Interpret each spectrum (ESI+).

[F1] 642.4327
{"masses": [625.4074, 642.4351, 105.0707, 505.3498, 385.2948], "heights": [100, 49, 11, 6, 5], "assignment": ["C38H57O7+", "C38H60NO7+ precursor", "C8H9+", "C30H49O6+", "C22H41O5+"]}
Interpretation: Best ion formula, uncertain: C38H60NO7+. Confidence 0.51. RT = 293 s.
Candidates for C38H56O7 [M+NH4]+, with the chance of each: CCCCCCCCCCCCCCCC(=O)OCC(O)C1OC(c2ccc(C)cc2)OC2COC(c3ccc(C)cc3)OC21 (in silico), p=0.10; other, p=0.90

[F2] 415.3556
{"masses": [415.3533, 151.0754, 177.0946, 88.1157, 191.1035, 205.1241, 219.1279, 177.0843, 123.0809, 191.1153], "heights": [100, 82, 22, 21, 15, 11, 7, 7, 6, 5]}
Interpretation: Low-mass fragments fit 123.0809 C8H11O+. Formula candidates: C28H47O2+ 0.14. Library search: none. RT = 294 s

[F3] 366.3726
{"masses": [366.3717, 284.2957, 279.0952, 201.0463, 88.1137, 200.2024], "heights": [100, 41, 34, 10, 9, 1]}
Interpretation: Tentatively N-cyclohexyloctadecanamide, CCCCCCCCCCCCCCCCCC(=O)NC1CCCCC1 or a related isomer (C24H47NO, [M+H]+). RT = 302 s

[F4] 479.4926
{"masses": [88.1129, 479.4985, 89.1162], "heights": [100, 48, 25], "assignment": ["C5H14N+", "C31H63N2O+ precursor", ""]}
Interpretation: Composition C31H63N2O+; not identified further. This scan alone may not settle the call. Confidence 0.91. RT = 304 s

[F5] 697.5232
{"masses": [697.5231, 638.4518, 514.4548], "heights": [100, 31, 23], "assignment": ["C37H75N2NaO6P+ precursor", "C34H66NNaO6P+", ""]}
Interpretation: Ion C37H75N2NaO6P+, likely [M+Na]+ of C37H75N2O6P; structure open. Confidence 0.88. RT = 309 s

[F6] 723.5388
{"masses": [723.5395, 664.4658, 540.4732], "heights": [100, 28, 22], "assignment": ["C39H77N2NaO6P+ precursor", "C36H68NNaO6P+", "C34H63NNaO2+"]}
Interpretation: A weak lead: SM 34:2;O2, C39H77N2O6P, [M+Na]+. Confidence 0.55. RT = 316 s

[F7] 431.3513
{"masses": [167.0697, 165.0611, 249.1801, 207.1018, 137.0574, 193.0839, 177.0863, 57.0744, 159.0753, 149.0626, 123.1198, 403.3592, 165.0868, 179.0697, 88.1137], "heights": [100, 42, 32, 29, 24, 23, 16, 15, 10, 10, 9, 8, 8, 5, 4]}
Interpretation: Best ion formula, uncertain: C28H47O3+. This scan alone may not settle the call. RT = 317 s

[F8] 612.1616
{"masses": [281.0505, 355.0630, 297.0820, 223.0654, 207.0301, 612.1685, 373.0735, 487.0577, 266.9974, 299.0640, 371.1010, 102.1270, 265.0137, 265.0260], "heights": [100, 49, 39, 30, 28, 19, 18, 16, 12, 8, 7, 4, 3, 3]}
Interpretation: Reads as siloxane background ion. Confidence 0.95. RT = 319 s

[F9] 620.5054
{"masses": [620.5087, 227.1991, 525.2149, 555.2529, 603.4794, 537.2587, 255.2276, 283.2614, 555.2703, 603.4175, 585.3118, 325.0057, 284.9814], "heights": [100, 57, 11, 7, 6, 5, 4, 3, 3, 2, 2, 2, 2], "assignment": ["C34H70NO8+ precursor", "C14H27O2+", "", "", "C34H67O8+", "", "", "C18H35O2+", "", "", "", "", ""]}
Interpretation: Tentatively CCCCCCCCCCCC(=O)OCCOCCOCCOCCOCCOC(=O)CCCCCCCCCCC or a related isomer (C34H66O8, [M+NH4]+). Confidence 0.55. RT = 321 s.
Candidates for C34H66O8 [M+NH4]+, with the chance of each: CCCCCCCCCCCC(=O)OCCOCCOCCOCCOCCOC(=O)CCCCCCCCCCC, p=0.55; CCCCCCCCCCCCCCCC(=O)OCCOCCOCCOCCOCCOC(=O)C(CC)CCCC, p=0.04; other, p=0.41

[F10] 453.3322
{"masses": [453.3331, 187.0367, 333.1477, 435.3767], "heights": [100, 20, 1, 1], "assignment": ["C28H46NaO3+ precursor", "C9H8NaO3+", "", ""]}
Interpretation: Best ion formula, uncertain: C28H46NaO3+. Another ion of the same compound would help confirm this. Confidence 0.76. RT = 325 s

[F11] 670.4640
{"masses": [653.4398, 670.4722, 533.3783, 515.3712, 413.3312, 119.0878, 95.0904, 413.3160, 653.4780], "heights": [100, 87, 33, 32, 13, 12, 4, 3, 3], "assignment": ["C40H61O7+", "C40H64NO7+ precursor", "", "C32H51O5+", "C27H43NO2+•", "", "", "", ""]}
Interpretation: Ion C40H64NO7+, likely [M+NH4]+ of C40H60O7; structure open. Confidence 0.77. RT = 326 s.
Candidates for C40H60O7 [M+NH4]+, with the chance of each: CCCCCCCCCCCCCCCCCC(=O)OCC(O)C1OC(c2ccc(C)cc2)OC2COC(c3ccc(C)cc3)OC21, p=0.30; CCCCCCCCCCCCCCCCCC(=O)OCC(O)C1OC(c2ccc(C)c(C)c2)OC2COC(c3ccccc3)OC21 (in silico), p=0.03; CCCCCCCCCCCCCCCC(=O)OCC(O)C1OC(c2ccc(CC)cc2)OC2COC(c3ccc(CC)cc3)OC21 (in silico), p=0.03; other, p=0.64

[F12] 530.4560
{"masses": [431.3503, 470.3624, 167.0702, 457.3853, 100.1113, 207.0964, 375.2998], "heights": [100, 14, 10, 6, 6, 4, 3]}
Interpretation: Formula candidates: C34H60NO3+ 0.73. Top candidate: [M+H]+ of C34H59NO3. Under C34H60NO3+: fragment formulas: 431.3503 C28H47O3+, 167.0702 C9H11O3+, 100.1113 C6H14N+. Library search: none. RT = 328 s

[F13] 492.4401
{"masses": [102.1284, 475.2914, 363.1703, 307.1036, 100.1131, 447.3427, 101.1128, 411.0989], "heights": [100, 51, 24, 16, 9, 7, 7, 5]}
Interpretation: Best ion formula, uncertain: C31H58NO3+. This scan alone may not settle the call. Confidence 0.77. RT = 331 s

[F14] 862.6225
{"masses": [862.6237, 844.6149, 520.5072, 677.5361, 589.3738, 802.5486, 264.2685, 538.5168, 502.4996, 677.5663, 743.4760, 802.5027, 490.4949], "heights": [100, 71, 51, 34, 16, 16, 14, 13, 12, 8, 6, 5, 2], "assignment": ["C46H88NO13+ precursor", "C46H86NO12+", "C34H66NO2+", "", "", "C43H78O13+•", "C18H34N+", "C34H68NO3+", "C34H64NO+", "", "", "", ""]}
Interpretation: A weak lead: Hex2Cer 34:1;O2, C46H87NO13, [M+H]+. Confidence 0.64. RT = 350 s

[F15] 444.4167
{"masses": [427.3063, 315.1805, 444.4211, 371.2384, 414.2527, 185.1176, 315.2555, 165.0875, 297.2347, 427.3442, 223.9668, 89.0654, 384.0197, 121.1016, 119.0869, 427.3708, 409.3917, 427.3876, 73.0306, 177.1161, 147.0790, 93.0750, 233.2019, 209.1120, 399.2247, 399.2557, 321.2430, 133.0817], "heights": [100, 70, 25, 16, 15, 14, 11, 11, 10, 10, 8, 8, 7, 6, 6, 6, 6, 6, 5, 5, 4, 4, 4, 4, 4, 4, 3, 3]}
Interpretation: Best ion formula, uncertain: C30H54NO+. This spectrum alone may not be enough to confirm it. RT = 361 s

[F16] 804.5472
{"masses": [804.5483, 745.4772, 621.4832, 599.5041, 146.9813, 414.2686, 413.2640], "heights": [100, 15, 13, 3, 1, 1, 1], "assignment": ["C44H80NNaO8P+ precursor", "C41H71NaO8P+", "", "", "C2H5NaO4P+", "", ""]}
Interpretation: Ion C44H80NNaO8P+, likely [M+Na]+ of C44H80NO8P; structure open. Likely class: Glycerophospholipids. Confidence 0.74. RT = 363 s

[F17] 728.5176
{"masses": [728.5201, 669.4944, 669.4478, 545.4510, 545.5074, 523.4684, 668.4961, 146.9833, 544.5074, 184.0739, 523.5074], "heights": [100, 14, 11, 7, 7, 5, 3, 3, 2, 1, 1], "assignment": ["C38H76NNaO8P+ precursor", "", "C35H67NaO8P+", "", "C33H70O3P+", "C31H64NaO4+", "C36H72NNaO6P+", "C4H4O4P+", "", "", "C34H67O3+"]}
Interpretation: Best ion formula, uncertain: C38H76NNaO8P+. Likely class: Glycerophospholipids. This scan alone may not settle the call. Confidence 0.73. RT = 364 s

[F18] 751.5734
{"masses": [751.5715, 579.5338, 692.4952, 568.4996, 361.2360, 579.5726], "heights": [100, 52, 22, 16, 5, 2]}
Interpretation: Best ion formula, uncertain: C41H81N2NaO6P+. This scan alone may not settle the call. RT = 365 s

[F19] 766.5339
{"masses": [581.5374, 580.5338, 625.5161, 583.4661, 184.0733, 707.4587, 579.5270, 579.5519, 707.4137, 185.0738, 625.4880, 375.2141, 146.9867], "heights": [100, 39, 21, 20, 20, 16, 15, 7, 6, 6, 5, 4, 3], "assignment": ["", "", "C39H70NaO4+", "", "", "C38H69NaO8P+", "", "", "", "", "", "", ""]}
Interpretation: Best ion formula, uncertain: C41H78NNaO8P+. Likely class: Glycerophospholipids. Confidence 0.74. RT = 365 s

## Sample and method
Species: Homo sapiens
Sample: material: subcutaneous adipose tissue; method: QTOF positive mode; treatment: before acute exercise
Study: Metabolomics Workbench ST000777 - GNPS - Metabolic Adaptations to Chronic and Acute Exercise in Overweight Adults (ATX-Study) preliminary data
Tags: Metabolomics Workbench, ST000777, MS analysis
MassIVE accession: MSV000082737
